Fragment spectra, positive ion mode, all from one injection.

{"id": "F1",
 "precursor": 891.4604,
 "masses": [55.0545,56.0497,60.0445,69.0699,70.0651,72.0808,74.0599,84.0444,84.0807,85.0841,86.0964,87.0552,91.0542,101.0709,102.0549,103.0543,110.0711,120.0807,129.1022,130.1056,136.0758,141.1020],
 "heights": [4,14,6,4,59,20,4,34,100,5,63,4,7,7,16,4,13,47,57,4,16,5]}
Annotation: Fragments with one fitting formula: 136.0758 C8H10NO+, 129.1022 C6H13N2O+, 120.0807 C8H10N+, 110.0711 C5H8N3+, 102.0549 C4H8NO2+, 101.0709 C4H9N2O+, 91.0542 C7H7+, 86.0964 C5H12N+, 84.0807 C5H10N+, 84.0444 C4H6NO+, 72.0808 C4H10N+, 70.0651 C4H8N+, 60.0445 C2H6NO+, 56.0497 C3H6N+. No formula scored well. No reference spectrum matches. tR 315 s.

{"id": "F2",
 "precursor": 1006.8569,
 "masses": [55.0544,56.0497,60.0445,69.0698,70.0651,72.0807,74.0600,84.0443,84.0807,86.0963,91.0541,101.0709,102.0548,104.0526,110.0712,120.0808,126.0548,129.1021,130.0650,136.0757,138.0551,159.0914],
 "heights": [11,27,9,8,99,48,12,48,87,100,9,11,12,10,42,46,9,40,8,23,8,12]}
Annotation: Fragments with one fitting formula: 159.0914 C10H11N2+, 138.0551 C7H8NO2+, 136.0757 C8H10NO+, 130.0650 C9H8N+, 129.1021 C6H13N2O+, 126.0548 C6H8NO2+, 120.0808 C8H10N+, 110.0712 C5H8N3+, 102.0548 C4H8NO2+, 101.0709 C4H9N2O+, 91.0541 C7H7+, 86.0963 C5H12N+, 84.0807 C5H10N+, 84.0443 C4H6NO+, 74.0600 C3H8NO+, 72.0807 C4H10N+, 70.0651 C4H8N+, 69.0698 C5H9+, 60.0445 C2H6NO+, 56.0497 C3H6N+, 55.0544 C4H7+. No formula scored well. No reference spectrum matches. tR 315 s.

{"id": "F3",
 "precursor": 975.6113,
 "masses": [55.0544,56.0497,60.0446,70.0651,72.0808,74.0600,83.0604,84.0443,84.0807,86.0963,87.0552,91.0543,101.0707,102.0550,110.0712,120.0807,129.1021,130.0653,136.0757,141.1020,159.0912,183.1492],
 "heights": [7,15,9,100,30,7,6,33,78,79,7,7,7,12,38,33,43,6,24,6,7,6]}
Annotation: Fragments with one fitting formula: 159.0912 C10H11N2+, 141.1020 C7H13N2O+, 136.0757 C8H10NO+, 130.0653 C9H8N+, 129.1021 C6H13N2O+, 120.0807 C8H10N+, 110.0712 C5H8N3+, 102.0550 C4H8NO2+, 101.0707 C4H9N2O+, 91.0543 C7H7+, 87.0552 C3H7N2O+, 86.0963 C5H12N+, 84.0807 C5H10N+, 84.0443 C4H6NO+, 83.0604 C4H7N2+, 74.0600 C3H8NO+, 72.0808 C4H10N+, 70.0651 C4H8N+, 60.0446 C2H6NO+, 56.0497 C3H6N+, 55.0544 C4H7+. No formula scored well. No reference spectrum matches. tR 315 s.

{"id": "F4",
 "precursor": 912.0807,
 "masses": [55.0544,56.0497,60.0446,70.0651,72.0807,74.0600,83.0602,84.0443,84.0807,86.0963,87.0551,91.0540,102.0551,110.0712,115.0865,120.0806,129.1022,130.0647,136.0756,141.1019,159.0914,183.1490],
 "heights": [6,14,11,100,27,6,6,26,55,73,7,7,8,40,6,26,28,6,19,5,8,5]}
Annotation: Fragments with one fitting formula: 159.0914 C10H11N2+, 136.0756 C8H10NO+, 130.0647 C9H8N+, 129.1022 C6H13N2O+, 120.0806 C8H10N+, 115.0865 C5H11N2O+, 110.0712 C5H8N3+, 102.0551 C4H8NO2+, 91.0540 C7H7+, 87.0551 C3H7N2O+, 86.0963 C5H12N+, 84.0807 C5H10N+, 84.0443 C4H6NO+, 83.0602 C4H7N2+, 74.0600 C3H8NO+, 72.0807 C4H10N+, 70.0651 C4H8N+, 60.0446 C2H6NO+, 56.0497 C3H6N+, 55.0544 C4H7+. No formula scored well. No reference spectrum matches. tR 316 s.

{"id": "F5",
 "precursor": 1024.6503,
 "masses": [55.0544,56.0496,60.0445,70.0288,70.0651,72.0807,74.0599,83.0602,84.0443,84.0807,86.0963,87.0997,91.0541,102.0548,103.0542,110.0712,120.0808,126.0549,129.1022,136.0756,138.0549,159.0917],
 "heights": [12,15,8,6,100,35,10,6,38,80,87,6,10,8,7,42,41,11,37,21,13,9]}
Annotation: Fragments with one fitting formula: 159.0917 C10H11N2+, 138.0549 C7H8NO2+, 136.0756 C8H10NO+, 129.1022 C6H13N2O+, 126.0549 C6H8NO2+, 120.0808 C8H10N+, 110.0712 C5H8N3+, 103.0542 C8H7+, 102.0548 C4H8NO2+, 91.0541 C7H7+, 86.0963 C5H12N+, 84.0807 C5H10N+, 84.0443 C4H6NO+, 83.0602 C4H7N2+, 74.0599 C3H8NO+, 72.0807 C4H10N+, 70.0651 C4H8N+, 70.0288 C3H4NO+, 60.0445 C2H6NO+, 56.0496 C3H6N+, 55.0544 C4H7+. No formula scored well. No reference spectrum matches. tR 317 s.

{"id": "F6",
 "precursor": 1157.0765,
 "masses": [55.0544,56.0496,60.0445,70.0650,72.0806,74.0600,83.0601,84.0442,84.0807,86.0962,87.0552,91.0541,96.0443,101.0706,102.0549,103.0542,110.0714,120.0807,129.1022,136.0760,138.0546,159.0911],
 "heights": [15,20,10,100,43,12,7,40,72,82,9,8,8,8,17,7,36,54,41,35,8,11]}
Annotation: Fragments with one fitting formula: 159.0911 C10H11N2+, 136.0760 C8H10NO+, 129.1022 C6H13N2O+, 120.0807 C8H10N+, 103.0542 C8H7+, 102.0549 C4H8NO2+, 101.0706 C4H9N2O+, 96.0443 C5H6NO+, 91.0541 C7H7+, 87.0552 C3H7N2O+, 86.0962 C5H12N+, 84.0807 C5H10N+, 84.0442 C4H6NO+, 83.0601 C4H7N2+, 74.0600 C3H8NO+, 72.0806 C4H10N+, 70.0650 C4H8N+, 60.0445 C2H6NO+, 56.0496 C3H6N+, 55.0544 C4H7+. No formula scored well. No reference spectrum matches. tR 317 s.

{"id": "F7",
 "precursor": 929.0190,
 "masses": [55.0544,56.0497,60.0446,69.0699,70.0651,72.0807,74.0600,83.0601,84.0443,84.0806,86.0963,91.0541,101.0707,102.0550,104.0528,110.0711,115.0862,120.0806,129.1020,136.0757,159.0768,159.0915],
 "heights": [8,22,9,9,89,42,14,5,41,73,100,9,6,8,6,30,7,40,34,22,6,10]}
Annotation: Fragments with one fitting formula: 159.0915 C10H11N2+, 136.0757 C8H10NO+, 129.1020 C6H13N2O+, 120.0806 C8H10N+, 115.0862 C5H11N2O+, 110.0711 C5H8N3+, 102.0550 C4H8NO2+, 101.0707 C4H9N2O+, 91.0541 C7H7+, 86.0963 C5H12N+, 84.0806 C5H10N+, 84.0443 C4H6NO+, 83.0601 C4H7N2+, 74.0600 C3H8NO+, 72.0807 C4H10N+, 70.0651 C4H8N+, 69.0699 C5H9+, 60.0446 C2H6NO+, 56.0497 C3H6N+, 55.0544 C4H7+. No formula scored well. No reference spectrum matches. tR 318 s.

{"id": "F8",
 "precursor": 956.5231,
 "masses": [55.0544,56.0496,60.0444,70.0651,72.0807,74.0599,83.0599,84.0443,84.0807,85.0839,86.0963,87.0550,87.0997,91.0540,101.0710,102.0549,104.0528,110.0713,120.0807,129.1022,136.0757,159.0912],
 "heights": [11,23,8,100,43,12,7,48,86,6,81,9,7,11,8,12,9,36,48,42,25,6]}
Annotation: Fragments with one fitting formula: 159.0912 C10H11N2+, 136.0757 C8H10NO+, 129.1022 C6H13N2O+, 120.0807 C8H10N+, 110.0713 C5H8N3+, 102.0549 C4H8NO2+, 101.0710 C4H9N2O+, 91.0540 C7H7+, 87.0550 C3H7N2O+, 86.0963 C5H12N+, 84.0807 C5H10N+, 84.0443 C4H6NO+, 83.0599 C4H7N2+, 74.0599 C3H8NO+, 72.0807 C4H10N+, 70.0651 C4H8N+, 60.0444 C2H6NO+, 56.0496 C3H6N+, 55.0544 C4H7+. No formula scored well. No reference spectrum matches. tR 318 s.

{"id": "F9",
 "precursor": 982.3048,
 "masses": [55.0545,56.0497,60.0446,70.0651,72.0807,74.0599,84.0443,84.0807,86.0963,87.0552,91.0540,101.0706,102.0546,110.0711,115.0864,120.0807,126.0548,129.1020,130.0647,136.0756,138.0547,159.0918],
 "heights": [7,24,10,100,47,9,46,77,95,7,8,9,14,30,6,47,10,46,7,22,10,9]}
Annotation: Fragments with one fitting formula: 159.0918 C10H11N2+, 138.0547 C7H8NO2+, 136.0756 C8H10NO+, 130.0647 C9H8N+, 129.1020 C6H13N2O+, 126.0548 C6H8NO2+, 120.0807 C8H10N+, 115.0864 C5H11N2O+, 110.0711 C5H8N3+, 102.0546 C4H8NO2+, 101.0706 C4H9N2O+, 91.0540 C7H7+, 87.0552 C3H7N2O+, 86.0963 C5H12N+, 84.0807 C5H10N+, 84.0443 C4H6NO+, 74.0599 C3H8NO+, 72.0807 C4H10N+, 70.0651 C4H8N+, 60.0446 C2H6NO+, 56.0497 C3H6N+, 55.0545 C4H7+. No formula scored well. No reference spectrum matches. tR 319 s.

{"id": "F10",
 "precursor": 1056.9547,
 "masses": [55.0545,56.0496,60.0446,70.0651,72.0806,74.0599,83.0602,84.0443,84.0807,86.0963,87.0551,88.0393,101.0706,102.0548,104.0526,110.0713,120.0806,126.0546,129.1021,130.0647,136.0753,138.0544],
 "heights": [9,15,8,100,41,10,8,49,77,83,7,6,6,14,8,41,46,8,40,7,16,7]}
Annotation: Fragments with one fitting formula: 130.0647 C9H8N+, 129.1021 C6H13N2O+, 120.0806 C8H10N+, 102.0548 C4H8NO2+, 101.0706 C4H9N2O+, 88.0393 C3H6NO2+, 87.0551 C3H7N2O+, 86.0963 C5H12N+, 84.0807 C5H10N+, 84.0443 C4H6NO+, 83.0602 C4H7N2+, 74.0599 C3H8NO+, 72.0806 C4H10N+, 70.0651 C4H8N+, 60.0446 C2H6NO+, 56.0496 C3H6N+, 55.0545 C4H7+. No formula scored well. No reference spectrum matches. tR 319 s.

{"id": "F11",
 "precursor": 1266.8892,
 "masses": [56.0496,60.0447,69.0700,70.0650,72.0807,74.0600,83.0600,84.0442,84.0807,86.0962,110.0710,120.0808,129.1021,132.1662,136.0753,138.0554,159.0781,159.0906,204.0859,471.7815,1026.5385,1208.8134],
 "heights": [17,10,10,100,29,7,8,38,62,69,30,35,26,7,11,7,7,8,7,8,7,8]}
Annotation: Fragments with one fitting formula: 138.0554 C7H8NO2+, 129.1021 C6H13N2O+, 120.0808 C8H10N+, 110.0710 C5H8N3+, 86.0962 C5H12N+, 84.0807 C5H10N+, 84.0442 C4H6NO+, 83.0600 C4H7N2+, 74.0600 C3H8NO+, 72.0807 C4H10N+, 70.0650 C4H8N+, 69.0700 C5H9+, 60.0447 C2H6NO+, 56.0496 C3H6N+. No formula scored well. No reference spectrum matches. tR 319 s.

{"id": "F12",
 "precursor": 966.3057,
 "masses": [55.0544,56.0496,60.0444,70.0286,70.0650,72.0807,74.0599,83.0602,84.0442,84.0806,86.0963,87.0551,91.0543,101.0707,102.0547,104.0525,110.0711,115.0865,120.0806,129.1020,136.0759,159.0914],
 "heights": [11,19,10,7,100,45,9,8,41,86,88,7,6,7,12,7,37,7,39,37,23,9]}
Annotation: Fragments with one fitting formula: 159.0914 C10H11N2+, 136.0759 C8H10NO+, 129.1020 C6H13N2O+, 120.0806 C8H10N+, 115.0865 C5H11N2O+, 110.0711 C5H8N3+, 102.0547 C4H8NO2+, 101.0707 C4H9N2O+, 91.0543 C7H7+, 87.0551 C3H7N2O+, 86.0963 C5H12N+, 84.0806 C5H10N+, 84.0442 C4H6NO+, 83.0602 C4H7N2+, 74.0599 C3H8NO+, 72.0807 C4H10N+, 70.0650 C4H8N+, 70.0286 C3H4NO+, 60.0444 C2H6NO+, 56.0496 C3H6N+, 55.0544 C4H7+. No formula scored well. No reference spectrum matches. tR 319 s.

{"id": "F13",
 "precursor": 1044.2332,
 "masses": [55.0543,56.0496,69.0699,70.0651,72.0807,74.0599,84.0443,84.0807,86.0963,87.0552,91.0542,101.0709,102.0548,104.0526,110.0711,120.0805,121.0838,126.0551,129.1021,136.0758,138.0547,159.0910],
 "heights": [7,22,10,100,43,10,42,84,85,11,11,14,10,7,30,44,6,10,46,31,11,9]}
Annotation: Fragments with one fitting formula: 159.0910 C10H11N2+, 138.0547 C7H8NO2+, 136.0758 C8H10NO+, 129.1021 C6H13N2O+, 126.0551 C6H8NO2+, 120.0805 C8H10N+, 110.0711 C5H8N3+, 102.0548 C4H8NO2+, 101.0709 C4H9N2O+, 91.0542 C7H7+, 87.0552 C3H7N2O+, 86.0963 C5H12N+, 84.0807 C5H10N+, 84.0443 C4H6NO+, 74.0599 C3H8NO+, 72.0807 C4H10N+, 70.0651 C4H8N+, 69.0699 C5H9+, 56.0496 C3H6N+, 55.0543 C4H7+. No formula scored well. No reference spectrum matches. tR 320 s.

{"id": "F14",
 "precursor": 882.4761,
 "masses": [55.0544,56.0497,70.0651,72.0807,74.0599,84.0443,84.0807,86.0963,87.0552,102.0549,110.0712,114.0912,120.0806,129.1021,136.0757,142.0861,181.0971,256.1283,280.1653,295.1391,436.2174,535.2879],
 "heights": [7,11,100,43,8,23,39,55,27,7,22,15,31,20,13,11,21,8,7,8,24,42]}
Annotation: Fragments with one fitting formula: 142.0861 C7H12NO2+, 136.0757 C8H10NO+, 129.1021 C6H13N2O+, 120.0806 C8H10N+, 114.0912 C6H12NO+, 110.0712 C5H8N3+, 102.0549 C4H8NO2+, 87.0552 C3H7N2O+, 86.0963 C5H12N+, 84.0807 C5H10N+, 84.0443 C4H6NO+, 74.0599 C3H8NO+, 72.0807 C4H10N+, 70.0651 C4H8N+, 56.0497 C3H6N+, 55.0544 C4H7+. No formula scored well. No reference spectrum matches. tR 320 s.

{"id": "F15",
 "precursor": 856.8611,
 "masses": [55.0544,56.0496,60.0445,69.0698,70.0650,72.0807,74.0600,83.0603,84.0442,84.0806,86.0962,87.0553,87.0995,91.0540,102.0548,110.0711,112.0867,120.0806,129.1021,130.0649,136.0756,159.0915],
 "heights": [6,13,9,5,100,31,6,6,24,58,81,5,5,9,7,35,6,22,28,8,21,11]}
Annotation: Fragments with one fitting formula: 159.0915 C10H11N2+, 136.0756 C8H10NO+, 130.0649 C9H8N+, 129.1021 C6H13N2O+, 120.0806 C8H10N+, 112.0867 C5H10N3+, 110.0711 C5H8N3+, 102.0548 C4H8NO2+, 91.0540 C7H7+, 87.0553 C3H7N2O+, 86.0962 C5H12N+, 84.0806 C5H10N+, 84.0442 C4H6NO+, 83.0603 C4H7N2+, 74.0600 C3H8NO+, 72.0807 C4H10N+, 70.0650 C4H8N+, 60.0445 C2H6NO+, 56.0496 C3H6N+, 55.0544 C4H7+. No formula scored well. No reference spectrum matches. tR 321 s.

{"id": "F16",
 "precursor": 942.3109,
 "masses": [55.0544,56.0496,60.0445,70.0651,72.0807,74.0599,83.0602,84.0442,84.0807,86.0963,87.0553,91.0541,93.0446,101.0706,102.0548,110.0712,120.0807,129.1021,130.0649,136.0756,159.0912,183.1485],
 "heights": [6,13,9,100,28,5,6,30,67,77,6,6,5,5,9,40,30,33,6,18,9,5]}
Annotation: Fragments with one fitting formula: 159.0912 C10H11N2+, 136.0756 C8H10NO+, 130.0649 C9H8N+, 129.1021 C6H13N2O+, 120.0807 C8H10N+, 110.0712 C5H8N3+, 102.0548 C4H8NO2+, 101.0706 C4H9N2O+, 93.0446 C5H5N2+, 91.0541 C7H7+, 87.0553 C3H7N2O+, 86.0963 C5H12N+, 84.0807 C5H10N+, 84.0442 C4H6NO+, 83.0602 C4H7N2+, 72.0807 C4H10N+, 70.0651 C4H8N+, 60.0445 C2H6NO+, 56.0496 C3H6N+, 55.0544 C4H7+. No formula scored well. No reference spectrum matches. tR 321 s.

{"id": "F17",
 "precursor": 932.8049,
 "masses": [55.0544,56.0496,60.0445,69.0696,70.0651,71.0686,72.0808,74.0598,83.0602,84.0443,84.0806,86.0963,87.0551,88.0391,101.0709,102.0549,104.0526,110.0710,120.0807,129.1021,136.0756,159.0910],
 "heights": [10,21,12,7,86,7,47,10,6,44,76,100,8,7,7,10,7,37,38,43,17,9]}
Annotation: Fragments with one fitting formula: 159.0910 C10H11N2+, 136.0756 C8H10NO+, 129.1021 C6H13N2O+, 120.0807 C8H10N+, 110.0710 C5H8N3+, 102.0549 C4H8NO2+, 101.0709 C4H9N2O+, 88.0391 C3H6NO2+, 87.0551 C3H7N2O+, 86.0963 C5H12N+, 84.0806 C5H10N+, 84.0443 C4H6NO+, 83.0602 C4H7N2+, 74.0598 C3H8NO+, 72.0808 C4H10N+, 70.0651 C4H8N+, 69.0696 C5H9+, 60.0445 C2H6NO+, 56.0496 C3H6N+, 55.0544 C4H7+. No formula scored well. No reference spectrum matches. tR 322 s.

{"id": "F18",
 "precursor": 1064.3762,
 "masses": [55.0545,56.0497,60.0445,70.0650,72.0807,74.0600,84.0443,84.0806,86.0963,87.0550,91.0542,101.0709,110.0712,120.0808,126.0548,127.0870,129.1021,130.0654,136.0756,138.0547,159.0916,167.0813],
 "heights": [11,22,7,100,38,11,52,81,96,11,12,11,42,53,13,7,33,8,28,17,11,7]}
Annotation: Fragments with one fitting formula: 167.0813 C8H11N2O2+, 159.0916 C10H11N2+, 138.0547 C7H8NO2+, 136.0756 C8H10NO+, 130.0654 C9H8N+, 129.1021 C6H13N2O+, 127.0870 C6H11N2O+, 126.0548 C6H8NO2+, 120.0808 C8H10N+, 110.0712 C5H8N3+, 101.0709 C4H9N2O+, 91.0542 C7H7+, 87.0550 C3H7N2O+, 86.0963 C5H12N+, 84.0806 C5H10N+, 84.0443 C4H6NO+, 74.0600 C3H8NO+, 72.0807 C4H10N+, 70.0650 C4H8N+, 60.0445 C2H6NO+, 56.0497 C3H6N+, 55.0545 C4H7+. No formula scored well. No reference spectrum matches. tR 323 s.

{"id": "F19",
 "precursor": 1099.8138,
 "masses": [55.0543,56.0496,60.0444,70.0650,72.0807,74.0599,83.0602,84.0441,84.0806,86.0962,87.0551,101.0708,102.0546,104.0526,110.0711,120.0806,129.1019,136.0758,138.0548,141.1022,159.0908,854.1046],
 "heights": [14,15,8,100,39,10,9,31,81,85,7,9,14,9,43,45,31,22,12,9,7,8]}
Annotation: Fragments with one fitting formula: 159.0908 C10H11N2+, 141.1022 C7H13N2O+, 138.0548 C7H8NO2+, 136.0758 C8H10NO+, 120.0806 C8H10N+, 110.0711 C5H8N3+, 102.0546 C4H8NO2+, 101.0708 C4H9N2O+, 87.0551 C3H7N2O+, 86.0962 C5H12N+, 84.0806 C5H10N+, 84.0441 C4H6NO+, 83.0602 C4H7N2+, 74.0599 C3H8NO+, 72.0807 C4H10N+, 70.0650 C4H8N+, 60.0444 C2H6NO+, 56.0496 C3H6N+, 55.0543 C4H7+. No formula scored well. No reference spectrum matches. tR 325 s.

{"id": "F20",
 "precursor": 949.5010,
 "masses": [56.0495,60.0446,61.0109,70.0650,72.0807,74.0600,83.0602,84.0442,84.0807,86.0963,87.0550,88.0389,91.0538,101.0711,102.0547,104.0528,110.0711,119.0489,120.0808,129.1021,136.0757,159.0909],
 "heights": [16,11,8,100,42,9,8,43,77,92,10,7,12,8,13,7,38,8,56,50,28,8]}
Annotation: Fragments with one fitting formula: 159.0909 C10H11N2+, 136.0757 C8H10NO+, 129.1021 C6H13N2O+, 120.0808 C8H10N+, 110.0711 C5H8N3+, 102.0547 C4H8NO2+, 101.0711 C4H9N2O+, 91.0538 C7H7+, 88.0389 C3H6NO2+, 87.0550 C3H7N2O+, 86.0963 C5H12N+, 84.0807 C5H10N+, 84.0442 C4H6NO+, 83.0602 C4H7N2+, 74.0600 C3H8NO+, 72.0807 C4H10N+, 70.0650 C4H8N+, 60.0446 C2H6NO+, 56.0495 C3H6N+. No formula scored well. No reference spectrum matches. tR 327 s.

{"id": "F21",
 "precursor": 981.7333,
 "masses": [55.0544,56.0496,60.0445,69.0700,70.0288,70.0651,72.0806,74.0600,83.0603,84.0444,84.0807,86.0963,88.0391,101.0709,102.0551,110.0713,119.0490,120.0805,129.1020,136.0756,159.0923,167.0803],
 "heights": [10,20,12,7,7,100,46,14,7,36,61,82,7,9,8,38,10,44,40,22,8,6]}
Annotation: Fragments with one fitting formula: 136.0756 C8H10NO+, 129.1020 C6H13N2O+, 120.0805 C8H10N+, 102.0551 C4H8NO2+, 101.0709 C4H9N2O+, 88.0391 C3H6NO2+, 86.0963 C5H12N+, 84.0807 C5H10N+, 84.0444 C4H6NO+, 83.0603 C4H7N2+, 74.0600 C3H8NO+, 72.0806 C4H10N+, 70.0651 C4H8N+, 70.0288 C3H4NO+, 69.0700 C5H9+, 60.0445 C2H6NO+, 56.0496 C3H6N+, 55.0544 C4H7+. No formula scored well. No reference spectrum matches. tR 330 s.

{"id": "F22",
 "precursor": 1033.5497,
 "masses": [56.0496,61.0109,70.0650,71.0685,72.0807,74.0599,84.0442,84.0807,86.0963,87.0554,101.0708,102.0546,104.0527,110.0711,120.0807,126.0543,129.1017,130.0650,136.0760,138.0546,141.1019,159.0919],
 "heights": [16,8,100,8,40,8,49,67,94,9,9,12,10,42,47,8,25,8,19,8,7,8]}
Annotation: Tentative composition C55H73N10O10+. tR 330 s.
Assigned peaks: 56.0496: C3H6N+; 70.0650: C4H8N+; 72.0807: C4H10N+; 74.0599: C3H8NO+; 84.0442: C4H6NO+; 84.0807: C5H10N+; 86.0963: C5H12N+; 87.0554: C3H7N2O+; 101.0708: C4H9N2O+; 102.0546: C4H8NO2+; 110.0711: C5H8N3+; 120.0807: C8H10N+; 126.0543: C6H8NO2+; 129.1017: C6H13N2O+; 130.0650: C9H8N+; 136.0760: C8H10NO+; 138.0546: C7H8NO2+; 141.1019: C7H13N2O+; 159.0919: C10H11N2+

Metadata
Source: Mus musculus
MS platform: Q Exactive
Study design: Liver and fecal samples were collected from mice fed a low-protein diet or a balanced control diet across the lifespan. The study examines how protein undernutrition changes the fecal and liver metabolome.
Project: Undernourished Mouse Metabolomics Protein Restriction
